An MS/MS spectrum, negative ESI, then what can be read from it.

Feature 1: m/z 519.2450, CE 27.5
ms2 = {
    519.245: (5, "C24H39O12- precursor"),
    475.259: 22,
    415.234: (79, "C21H35O8-"),
    341.196: 5,
    297.112: 9,
    271.096: 20,
    165.055: (30, "C9H9O3-"),
    113.024: (18, "C5H5O3-"),
    101.024: (19, "C4H5O3-"),
    89.024: (12, "C3H5O3-"),
    85.029: (10, "C4H5O2-"),
    73.030: (17, "C3H5O2-"),
    71.014: (20, "C3H3O2-"),
    59.014: (100, "C2H3O2-")
}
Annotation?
Ion C24H39O12-, likely [M-H]- of C24H40O12; structure open. (p = 0.90).

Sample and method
Organism listed for the study: Selaginella moellendorffii
Instrument: Q Exactive
Dataset: Reference metabolome of Selaginella moellendorffii, several tissues, redundant spectra removed
